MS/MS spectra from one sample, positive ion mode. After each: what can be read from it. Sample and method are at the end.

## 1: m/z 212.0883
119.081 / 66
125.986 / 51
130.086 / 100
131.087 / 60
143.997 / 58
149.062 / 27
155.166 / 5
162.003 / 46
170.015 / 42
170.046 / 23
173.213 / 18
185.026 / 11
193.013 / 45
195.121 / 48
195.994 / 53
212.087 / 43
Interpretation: By mass alone: 119.081 C4H11N2O2+. Retention time: 5.0 min.

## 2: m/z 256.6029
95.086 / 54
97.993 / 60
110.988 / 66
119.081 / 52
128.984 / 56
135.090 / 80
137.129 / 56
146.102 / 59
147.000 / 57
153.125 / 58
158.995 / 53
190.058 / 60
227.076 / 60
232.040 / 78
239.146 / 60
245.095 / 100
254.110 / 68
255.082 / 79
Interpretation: Unknown. Retention time: 5.3 min.

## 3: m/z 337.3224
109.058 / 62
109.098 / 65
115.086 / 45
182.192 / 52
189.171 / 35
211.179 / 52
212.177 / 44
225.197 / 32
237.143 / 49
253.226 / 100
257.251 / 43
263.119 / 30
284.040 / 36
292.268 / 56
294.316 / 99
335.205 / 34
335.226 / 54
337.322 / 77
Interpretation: Ion formula probably C21H41N2O+. Retention time: 7.7 min.

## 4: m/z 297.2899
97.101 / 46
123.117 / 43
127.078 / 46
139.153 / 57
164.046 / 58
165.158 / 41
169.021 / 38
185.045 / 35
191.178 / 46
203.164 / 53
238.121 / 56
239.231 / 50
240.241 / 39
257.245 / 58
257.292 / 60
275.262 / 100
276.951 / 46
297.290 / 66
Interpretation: By mass alone: 123.117 C9H15+, 97.101 C7H13+. Retention time: 8.0 min.

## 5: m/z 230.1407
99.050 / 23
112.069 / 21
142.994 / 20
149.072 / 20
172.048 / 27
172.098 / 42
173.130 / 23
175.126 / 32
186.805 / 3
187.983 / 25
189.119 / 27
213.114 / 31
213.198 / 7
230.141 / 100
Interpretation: Ion formula probably C12H16N5+. This spectrum alone may not be enough to confirm it. Retention time: 8.1 min.

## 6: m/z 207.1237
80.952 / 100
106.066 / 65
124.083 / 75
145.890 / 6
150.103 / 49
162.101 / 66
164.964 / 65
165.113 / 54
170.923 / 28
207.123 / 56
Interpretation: Precursor loses C2H2O to 165.113, CH3NO to 162.101. By mass alone: 106.066 C7H8N+. Retention time: 8.6 min.

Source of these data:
MS platform: maXis
Run type: blank
Method: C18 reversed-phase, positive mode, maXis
Dataset: Skin of the Hadza - C18-LC-MS/MS Positive Polarity
Accession: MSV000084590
